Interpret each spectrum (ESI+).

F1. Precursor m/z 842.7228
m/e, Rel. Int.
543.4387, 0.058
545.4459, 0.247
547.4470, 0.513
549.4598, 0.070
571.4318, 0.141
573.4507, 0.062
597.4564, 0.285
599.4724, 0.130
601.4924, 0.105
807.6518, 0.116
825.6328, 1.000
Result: Ion formula C53H96NO6+; adduct and structure open. This scan alone may not settle the call. Some main peaks are unassigned, so the spectrum may be mixed. RT 26.2 min.

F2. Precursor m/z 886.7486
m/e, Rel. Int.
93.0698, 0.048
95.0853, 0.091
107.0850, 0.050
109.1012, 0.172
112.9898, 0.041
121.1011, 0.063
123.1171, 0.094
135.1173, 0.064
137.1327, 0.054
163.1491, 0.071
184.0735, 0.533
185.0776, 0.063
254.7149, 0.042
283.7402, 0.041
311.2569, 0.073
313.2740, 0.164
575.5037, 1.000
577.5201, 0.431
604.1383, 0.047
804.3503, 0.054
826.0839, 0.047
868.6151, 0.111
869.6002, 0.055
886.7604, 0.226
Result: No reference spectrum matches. Formula: undetermined. Fragments with one fitting formula: 137.1327 C10H17+, 135.1173 C10H15+, 123.1171 C9H15+, 121.1011 C9H13+, 109.1012 C8H13+, 95.0853 C7H11+. RT 26.2 min.

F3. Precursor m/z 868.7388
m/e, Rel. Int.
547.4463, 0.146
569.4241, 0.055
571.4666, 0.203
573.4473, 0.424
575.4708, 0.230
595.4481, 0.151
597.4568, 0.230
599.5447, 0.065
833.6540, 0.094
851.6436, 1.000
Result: Ion formula C55H98NO6+; adduct and structure open. This scan alone may not settle the call. Some main peaks are unassigned, so the spectrum may be mixed. RT 26.3 min.

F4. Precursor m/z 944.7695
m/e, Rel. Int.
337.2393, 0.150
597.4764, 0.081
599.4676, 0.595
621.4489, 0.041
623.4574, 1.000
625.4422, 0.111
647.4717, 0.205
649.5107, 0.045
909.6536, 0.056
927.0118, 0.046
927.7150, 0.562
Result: Best ion formula, uncertain: C61H102NO6+. RT 26.3 min.
Fragment ions: 623.4574: C39H61NO5+• | 621.4489: C40H61O5+ | 599.4676: C38H63O5+ | 337.2393: C23H31NO+•

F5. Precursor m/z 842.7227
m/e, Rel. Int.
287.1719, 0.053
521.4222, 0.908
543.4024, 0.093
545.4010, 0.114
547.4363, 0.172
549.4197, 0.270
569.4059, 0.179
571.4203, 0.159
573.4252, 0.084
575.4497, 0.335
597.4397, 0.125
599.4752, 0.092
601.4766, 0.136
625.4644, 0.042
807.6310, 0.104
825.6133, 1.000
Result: Ion formula C53H96NO6+; adduct and structure open. This scan alone may not settle the call. RT 26.4 min.

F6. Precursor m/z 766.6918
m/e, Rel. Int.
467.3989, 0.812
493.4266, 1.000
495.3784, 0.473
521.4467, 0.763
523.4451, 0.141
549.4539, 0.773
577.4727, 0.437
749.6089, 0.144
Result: Ion formula C47H92NO6+; adduct and structure open. This scan alone may not settle the call. RT 26.4 min.

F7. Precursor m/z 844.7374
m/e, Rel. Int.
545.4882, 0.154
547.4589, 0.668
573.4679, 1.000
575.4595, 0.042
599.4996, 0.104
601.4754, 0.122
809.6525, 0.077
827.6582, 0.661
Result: Best ion formula, uncertain: C53H98NO6+. Some main peaks are unassigned, so the spectrum may be mixed. RT 26.5 min.

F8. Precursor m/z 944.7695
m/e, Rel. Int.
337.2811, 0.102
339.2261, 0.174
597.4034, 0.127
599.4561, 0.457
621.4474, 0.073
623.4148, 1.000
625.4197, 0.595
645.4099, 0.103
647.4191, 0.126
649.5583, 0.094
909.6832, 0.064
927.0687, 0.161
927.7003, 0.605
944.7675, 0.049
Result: Best ion formula, uncertain: C61H102NO6+. RT 26.5 min.

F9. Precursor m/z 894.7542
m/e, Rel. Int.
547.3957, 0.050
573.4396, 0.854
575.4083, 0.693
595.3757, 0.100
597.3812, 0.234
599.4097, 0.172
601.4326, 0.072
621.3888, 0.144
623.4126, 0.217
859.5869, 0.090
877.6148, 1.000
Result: Best ion formula, uncertain: C57H100NO6+. Some main peaks are unassigned, so the spectrum may be mixed. RT 26.5 min.

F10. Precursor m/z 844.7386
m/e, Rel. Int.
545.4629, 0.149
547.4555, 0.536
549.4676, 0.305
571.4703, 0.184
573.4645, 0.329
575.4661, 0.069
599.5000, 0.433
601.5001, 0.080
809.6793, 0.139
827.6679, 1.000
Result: Ion formula C53H98NO6+; adduct and structure open. Some main peaks are unassigned, so the spectrum may be mixed. RT 26.6 min.

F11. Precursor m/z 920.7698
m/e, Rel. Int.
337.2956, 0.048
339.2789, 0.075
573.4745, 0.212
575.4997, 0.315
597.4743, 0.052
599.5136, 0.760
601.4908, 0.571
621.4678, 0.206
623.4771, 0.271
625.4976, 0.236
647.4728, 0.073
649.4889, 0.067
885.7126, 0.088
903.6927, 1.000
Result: Best ion formula, uncertain: C59H102NO6+. RT 26.6 min.

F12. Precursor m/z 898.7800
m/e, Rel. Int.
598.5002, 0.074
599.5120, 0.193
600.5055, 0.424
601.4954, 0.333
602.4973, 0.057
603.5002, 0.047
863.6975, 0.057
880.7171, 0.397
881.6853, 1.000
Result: Best ion formula, uncertain: C57H102NO6+. The selected precursor is its M+2 isotope peak. RT 26.7 min.

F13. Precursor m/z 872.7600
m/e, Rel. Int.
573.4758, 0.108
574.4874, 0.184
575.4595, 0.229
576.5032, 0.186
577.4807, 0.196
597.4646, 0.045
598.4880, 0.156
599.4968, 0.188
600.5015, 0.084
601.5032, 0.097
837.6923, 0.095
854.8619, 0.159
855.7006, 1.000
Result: Best ion formula, uncertain: C55H100NO6+. The selected precursor is its M+2 isotope peak. RT 26.7 min.

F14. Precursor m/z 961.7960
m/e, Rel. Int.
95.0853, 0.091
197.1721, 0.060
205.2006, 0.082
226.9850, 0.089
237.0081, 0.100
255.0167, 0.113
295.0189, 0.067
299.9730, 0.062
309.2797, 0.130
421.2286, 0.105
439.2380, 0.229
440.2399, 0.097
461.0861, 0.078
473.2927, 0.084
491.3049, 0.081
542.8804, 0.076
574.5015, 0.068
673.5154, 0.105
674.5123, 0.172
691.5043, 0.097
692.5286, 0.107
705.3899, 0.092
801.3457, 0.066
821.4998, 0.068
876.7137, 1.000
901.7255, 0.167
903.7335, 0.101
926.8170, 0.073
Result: Best ion formula, uncertain: C61H105N2O6+. Another ion of the same compound would help confirm this. RT 26.8 min.
Fragment ions: 903.7335: C58H97NO6+• | 901.7255: C59H97O6+ (C2H8N2 lost) | 691.5043: C43H67N2O5+ | 674.5123: C44H68NO4+ | 673.5154: C40H69N2O6+ | 574.5015: C33H68NO6+ | 491.3049: C34H39N2O+ | 439.2380: C29H31N2O2+ | 421.2286: C29H29N2O+ | 309.2797: C20H37O2+ | 95.0853: C7H11+

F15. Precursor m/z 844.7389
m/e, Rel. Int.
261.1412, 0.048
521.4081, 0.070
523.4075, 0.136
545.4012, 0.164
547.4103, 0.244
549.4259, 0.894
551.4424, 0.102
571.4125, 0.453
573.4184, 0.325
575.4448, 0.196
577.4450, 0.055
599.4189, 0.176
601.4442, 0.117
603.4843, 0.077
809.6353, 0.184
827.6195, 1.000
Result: Best ion formula, uncertain: C53H98NO6+. This scan alone may not settle the call. Some main peaks are unassigned, so the spectrum may be mixed. RT 26.8 min.

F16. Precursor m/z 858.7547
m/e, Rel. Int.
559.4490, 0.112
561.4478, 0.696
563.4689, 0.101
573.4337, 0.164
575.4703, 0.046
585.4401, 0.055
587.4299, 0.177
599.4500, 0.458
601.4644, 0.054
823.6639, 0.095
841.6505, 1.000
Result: Ion formula C54H100NO6+; adduct and structure open. This scan alone may not settle the call. Some main peaks are unassigned, so the spectrum may be mixed. RT 26.8 min.

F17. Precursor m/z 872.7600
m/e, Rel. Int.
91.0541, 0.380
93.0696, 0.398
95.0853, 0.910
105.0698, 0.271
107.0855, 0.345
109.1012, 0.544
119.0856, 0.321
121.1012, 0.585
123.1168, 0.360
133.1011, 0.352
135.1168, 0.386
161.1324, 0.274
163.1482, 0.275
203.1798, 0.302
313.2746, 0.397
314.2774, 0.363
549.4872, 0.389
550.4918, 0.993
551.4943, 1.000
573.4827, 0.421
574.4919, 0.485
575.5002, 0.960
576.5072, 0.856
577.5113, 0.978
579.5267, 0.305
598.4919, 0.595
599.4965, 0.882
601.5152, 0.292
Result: Ion formula C55H100NO6+; adduct and structure open. The selected precursor is its M+2 isotope peak. RT 26.9 min.

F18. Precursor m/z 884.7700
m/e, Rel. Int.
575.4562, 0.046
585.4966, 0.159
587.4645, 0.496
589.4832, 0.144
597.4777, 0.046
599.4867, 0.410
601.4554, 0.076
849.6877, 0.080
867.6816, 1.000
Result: Best ion formula, uncertain: C56H102NO6+. This scan alone may not settle the call. RT 26.9 min.

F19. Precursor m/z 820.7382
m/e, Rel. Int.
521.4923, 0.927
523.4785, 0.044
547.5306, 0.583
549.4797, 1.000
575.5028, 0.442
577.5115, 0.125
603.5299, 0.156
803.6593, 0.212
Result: Ion formula C51H98NO6+; adduct and structure open. Class: Glycerolipids. RT 26.9 min.
Fragment ions: 575.5028: C37H67O4+ | 521.4923: C34H65O3+

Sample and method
Mass spectrometer: LTQ Velos ETD
Run type: pooled QC
Method: LC-MS/MS lipidomics, positive mode
Study: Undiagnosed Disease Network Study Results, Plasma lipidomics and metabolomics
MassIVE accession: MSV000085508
